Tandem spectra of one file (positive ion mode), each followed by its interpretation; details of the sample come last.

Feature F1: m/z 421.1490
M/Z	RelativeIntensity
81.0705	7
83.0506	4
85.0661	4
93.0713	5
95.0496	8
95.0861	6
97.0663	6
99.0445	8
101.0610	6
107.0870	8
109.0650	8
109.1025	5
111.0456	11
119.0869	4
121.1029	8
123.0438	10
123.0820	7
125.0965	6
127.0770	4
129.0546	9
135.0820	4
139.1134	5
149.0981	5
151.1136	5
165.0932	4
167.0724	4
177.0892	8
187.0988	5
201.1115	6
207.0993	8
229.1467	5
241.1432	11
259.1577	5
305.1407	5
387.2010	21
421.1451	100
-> Fragments with one fitting formula: 129.0546 C6H9O3+, 109.0650 C7H9O+, 99.0445 C5H7O2+, 95.0861 C7H11+, 95.0496 C6H7O+, 81.0705 C6H9+. Observed at 3.7 min.

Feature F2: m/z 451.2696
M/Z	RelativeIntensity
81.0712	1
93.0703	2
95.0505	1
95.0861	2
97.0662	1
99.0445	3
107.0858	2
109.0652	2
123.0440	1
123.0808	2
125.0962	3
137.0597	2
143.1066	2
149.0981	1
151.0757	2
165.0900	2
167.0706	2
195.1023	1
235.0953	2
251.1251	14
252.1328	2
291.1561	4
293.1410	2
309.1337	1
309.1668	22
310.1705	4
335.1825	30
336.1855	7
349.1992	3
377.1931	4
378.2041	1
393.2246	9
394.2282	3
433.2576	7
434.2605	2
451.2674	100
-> Fragments with one fitting formula: 109.0652 C7H9O+, 107.0858 C8H11+, 99.0445 C5H7O2+, 95.0861 C7H11+, 93.0703 C7H9+. Observed at 3.7 min.

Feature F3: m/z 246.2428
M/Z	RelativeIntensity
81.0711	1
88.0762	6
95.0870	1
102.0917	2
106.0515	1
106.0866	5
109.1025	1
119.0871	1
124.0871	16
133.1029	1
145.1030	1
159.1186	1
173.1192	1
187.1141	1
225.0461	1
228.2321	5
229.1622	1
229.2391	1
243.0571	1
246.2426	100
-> Composition C14H32NO2+; not identified further. Observed at 3.7 min.
Annotated peaks: 228.2321 C14H30NO+ (H2O lost); 246.2426 C14H32NO2+ (precursor)

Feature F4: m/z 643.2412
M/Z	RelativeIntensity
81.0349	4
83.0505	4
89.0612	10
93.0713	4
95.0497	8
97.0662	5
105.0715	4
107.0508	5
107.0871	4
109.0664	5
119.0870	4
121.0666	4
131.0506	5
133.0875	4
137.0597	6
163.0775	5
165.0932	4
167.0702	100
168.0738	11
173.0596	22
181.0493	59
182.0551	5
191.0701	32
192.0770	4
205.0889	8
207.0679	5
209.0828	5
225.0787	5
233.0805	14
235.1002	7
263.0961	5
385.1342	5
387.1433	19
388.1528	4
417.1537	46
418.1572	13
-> Ion C33H39O13+, likely [M+H]+ of C33H38O13; structure open. Observed at 3.7 min.
Annotated peaks: 95.0497 C6H7O+; 137.0597 C8H9O2+; 167.0702 C9H11O3+; 173.0596 C11H9O2+; 181.0493 C9H9O4+; 191.0701 C11H11O3+; 233.0805 C13H13O4+; 385.1342 C14H25O12+; 387.1433 C21H23O7+; 417.1537 C22H25O8+

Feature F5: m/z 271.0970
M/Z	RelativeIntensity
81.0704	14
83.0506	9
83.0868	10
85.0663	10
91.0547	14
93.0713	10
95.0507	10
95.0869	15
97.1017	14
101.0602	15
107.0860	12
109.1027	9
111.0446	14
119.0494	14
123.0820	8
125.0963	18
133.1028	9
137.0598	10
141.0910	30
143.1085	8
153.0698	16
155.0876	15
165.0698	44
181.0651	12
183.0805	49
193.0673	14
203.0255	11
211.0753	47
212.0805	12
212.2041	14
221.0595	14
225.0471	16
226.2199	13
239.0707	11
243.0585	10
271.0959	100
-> Neutral losses: CH4O to 239.0707, C2H4O2 to 211.0753. Fragments with one fitting formula: 111.0446 C6H7O2+, 107.0860 C8H11+, 101.0602 C5H9O2+, 91.0547 C7H7+, 81.0704 C6H9+. Often a marker: 91.0547 (benzyl or tropylium); isomers are possible. Observed at 3.7 min.

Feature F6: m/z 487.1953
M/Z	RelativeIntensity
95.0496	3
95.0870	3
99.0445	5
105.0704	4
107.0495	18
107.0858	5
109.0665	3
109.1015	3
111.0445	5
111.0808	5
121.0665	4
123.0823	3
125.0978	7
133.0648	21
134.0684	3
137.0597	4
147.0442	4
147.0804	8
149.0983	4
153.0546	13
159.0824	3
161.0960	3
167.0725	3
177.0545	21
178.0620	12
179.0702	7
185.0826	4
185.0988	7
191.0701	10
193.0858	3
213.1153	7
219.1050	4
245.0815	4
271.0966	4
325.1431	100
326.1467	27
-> Tentative composition C26H31O9+. This scan alone may not settle the call. Observed at 3.7 min.
Annotated peaks: 99.0445 C5H7O2+; 105.0704 C8H9+; 107.0495 C7H7O+; 107.0858 C8H11+; 111.0445 C6H7O2+; 111.0808 C7H11O+; 133.0648 C9H9O+; 137.0597 C8H9O2+; 147.0804 C10H11O+; 153.0546 C8H9O3+; 177.0545 C10H9O3+; 178.0620 C10H10O3+•; 179.0702 C10H11O3+; 191.0701 C11H11O3+; 245.0815 C14H13O4+; 325.1431 C20H21O4+

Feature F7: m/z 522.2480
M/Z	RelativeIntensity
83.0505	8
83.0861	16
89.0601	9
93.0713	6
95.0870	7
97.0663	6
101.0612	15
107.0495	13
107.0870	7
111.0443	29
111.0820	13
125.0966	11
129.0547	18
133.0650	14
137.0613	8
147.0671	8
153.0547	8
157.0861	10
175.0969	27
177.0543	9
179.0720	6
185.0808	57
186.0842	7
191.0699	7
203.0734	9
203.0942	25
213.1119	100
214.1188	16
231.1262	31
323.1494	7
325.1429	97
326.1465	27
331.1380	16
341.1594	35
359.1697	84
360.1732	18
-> Fragments with one fitting formula: 157.0861 C8H13O3+, 153.0547 C8H9O3+, 129.0547 C6H9O3+, 111.0443 C6H7O2+, 107.0495 C7H7O+, 89.0601 C4H9O2+, 83.0861 C6H11+. Observed at 3.7 min.

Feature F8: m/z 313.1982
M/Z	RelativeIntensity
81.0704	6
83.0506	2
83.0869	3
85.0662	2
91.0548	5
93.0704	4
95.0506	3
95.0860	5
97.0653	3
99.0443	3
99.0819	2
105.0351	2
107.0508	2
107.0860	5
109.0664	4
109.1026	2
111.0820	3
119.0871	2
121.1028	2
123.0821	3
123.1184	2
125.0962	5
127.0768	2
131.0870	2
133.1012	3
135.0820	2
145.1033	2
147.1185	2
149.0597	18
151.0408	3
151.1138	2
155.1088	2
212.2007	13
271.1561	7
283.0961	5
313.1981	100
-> Tentative composition C15H30NaO5+. This ion alone may not settle the call. Observed at 3.7 min.

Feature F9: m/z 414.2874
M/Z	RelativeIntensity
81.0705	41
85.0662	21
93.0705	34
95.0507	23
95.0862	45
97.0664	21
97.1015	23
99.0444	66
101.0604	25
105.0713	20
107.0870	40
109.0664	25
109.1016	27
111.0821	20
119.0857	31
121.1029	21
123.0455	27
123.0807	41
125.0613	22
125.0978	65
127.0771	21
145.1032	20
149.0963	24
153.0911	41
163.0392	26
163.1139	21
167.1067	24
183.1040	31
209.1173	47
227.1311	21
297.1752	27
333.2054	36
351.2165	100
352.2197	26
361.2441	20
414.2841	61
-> Fragments with one fitting formula: 149.0963 C10H13O+, 119.0857 C9H11+, 109.1016 C8H13+, 101.0604 C5H9O2+, 99.0444 C5H7O2+, 97.1015 C7H13+, 95.0862 C7H11+, 93.0705 C7H9+, 81.0705 C6H9+. Observed at 3.7 min.

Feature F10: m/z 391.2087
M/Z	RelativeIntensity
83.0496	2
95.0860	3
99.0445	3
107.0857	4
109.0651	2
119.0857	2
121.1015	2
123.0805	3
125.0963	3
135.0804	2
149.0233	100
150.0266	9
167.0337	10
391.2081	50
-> Candidate ion formulas, none certain: C20H32NaO6+ 0.09. Observed at 3.7 min.

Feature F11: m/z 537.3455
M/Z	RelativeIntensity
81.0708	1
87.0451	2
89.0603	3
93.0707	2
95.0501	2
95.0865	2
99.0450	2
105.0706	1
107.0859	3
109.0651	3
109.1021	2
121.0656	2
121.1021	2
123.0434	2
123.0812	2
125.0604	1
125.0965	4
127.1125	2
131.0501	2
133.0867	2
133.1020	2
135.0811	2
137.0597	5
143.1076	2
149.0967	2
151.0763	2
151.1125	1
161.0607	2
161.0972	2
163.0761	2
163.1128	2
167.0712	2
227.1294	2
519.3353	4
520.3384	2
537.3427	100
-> Neutral losses: H2O to 519.3353. Fragments with one fitting formula: 167.0712 C9H11O3+, 151.1125 C10H15O+, 151.0763 C9H11O2+, 149.0967 C10H13O+, 143.1076 C8H15O2+, 135.0811 C9H11O+, 133.1020 C10H13+, 133.0867 C6H13O3+, 127.1125 C8H15O+, 125.0604 C7H9O2+, 121.1021 C9H13+, 121.0656 C8H9O+, 109.0651 C7H9O+, 107.0859 C8H11+, 105.0706 C8H9+, 93.0707 C7H9+, 89.0603 C4H9O2+. Often a marker: 133.0867 (polyethylene glycol unit), 89.0603 (polyethylene glycol unit); isomers are possible. Observed at 3.8 min.

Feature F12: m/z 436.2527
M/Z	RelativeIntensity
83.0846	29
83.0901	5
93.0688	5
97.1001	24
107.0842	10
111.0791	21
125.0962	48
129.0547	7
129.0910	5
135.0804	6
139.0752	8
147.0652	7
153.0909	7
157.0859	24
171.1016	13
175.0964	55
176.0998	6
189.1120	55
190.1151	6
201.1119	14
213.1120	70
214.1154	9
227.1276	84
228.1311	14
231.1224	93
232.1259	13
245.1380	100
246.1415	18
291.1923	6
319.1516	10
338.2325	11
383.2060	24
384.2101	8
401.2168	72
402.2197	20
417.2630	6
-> Tentative composition C20H38NO9+. Observed at 3.8 min.
Annotated peaks: 129.0547 C6H9O3+; 129.0910 C7H13O2+; 135.0804 C9H11O+; 139.0752 C8H11O2+; 147.0652 C6H11O4+; 153.0909 C9H13O2+; 157.0859 C8H13O3+; 171.1016 C9H15O3+; 175.0964 C8H15O4+; 189.1120 C9H17O4+; 201.1119 C10H17O4+; 213.1120 C11H17O4+; 227.1276 C12H19O4+; 231.1224 C11H19O5+; 245.1380 C12H21O5+; 338.2325 C19H32NO4+ (CH6O5 lost); 383.2060 C20H31O7+ (2 H2O + NH3 lost); 401.2168 C20H33O8+ (H2O + NH3 lost)

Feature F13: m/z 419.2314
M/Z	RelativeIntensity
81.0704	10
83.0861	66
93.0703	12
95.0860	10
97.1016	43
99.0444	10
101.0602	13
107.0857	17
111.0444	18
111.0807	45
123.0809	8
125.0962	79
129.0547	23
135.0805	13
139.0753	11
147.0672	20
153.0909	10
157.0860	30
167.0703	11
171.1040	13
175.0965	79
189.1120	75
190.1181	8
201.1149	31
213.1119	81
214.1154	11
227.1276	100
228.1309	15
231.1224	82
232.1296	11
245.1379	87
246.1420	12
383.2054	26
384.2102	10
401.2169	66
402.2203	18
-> Fragments with one fitting formula: 157.0860 C8H13O3+, 135.0805 C9H11O+, 129.0547 C6H9O3+, 111.0807 C7H11O+, 111.0444 C6H7O2+, 107.0857 C8H11+, 101.0602 C5H9O2+, 99.0444 C5H7O2+, 97.1016 C7H13+, 95.0860 C7H11+, 93.0703 C7H9+, 83.0861 C6H11+, 81.0704 C6H9+. Observed at 3.8 min.

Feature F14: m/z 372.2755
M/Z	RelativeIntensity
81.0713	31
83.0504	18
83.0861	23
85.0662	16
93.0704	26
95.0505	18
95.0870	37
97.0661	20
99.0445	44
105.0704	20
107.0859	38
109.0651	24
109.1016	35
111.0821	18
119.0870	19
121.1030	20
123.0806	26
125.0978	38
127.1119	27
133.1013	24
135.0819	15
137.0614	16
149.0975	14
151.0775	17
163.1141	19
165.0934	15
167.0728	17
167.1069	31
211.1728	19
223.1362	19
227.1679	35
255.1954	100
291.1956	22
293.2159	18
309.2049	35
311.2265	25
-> Tentative composition C20H38NO5+. This scan alone may not settle the call. Observed at 3.8 min.

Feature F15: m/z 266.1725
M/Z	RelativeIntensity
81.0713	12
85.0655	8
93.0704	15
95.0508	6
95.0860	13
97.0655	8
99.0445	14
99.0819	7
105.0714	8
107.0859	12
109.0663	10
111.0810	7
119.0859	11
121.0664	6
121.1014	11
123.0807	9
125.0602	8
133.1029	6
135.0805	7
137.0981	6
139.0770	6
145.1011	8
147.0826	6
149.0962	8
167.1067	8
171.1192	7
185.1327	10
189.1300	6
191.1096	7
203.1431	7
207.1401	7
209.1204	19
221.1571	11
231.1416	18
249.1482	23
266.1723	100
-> Composition C13H25NNaO3+; not identified further. This ion alone may not settle the call. Observed at 3.8 min.

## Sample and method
Listed for the study as a whole: Homo sapiens, environmental samples
Mass spectrometer: Orbitrap (Q-Exactive)
Study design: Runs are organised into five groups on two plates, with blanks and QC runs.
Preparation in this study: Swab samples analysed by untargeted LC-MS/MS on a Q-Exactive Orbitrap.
This injection: material: swab
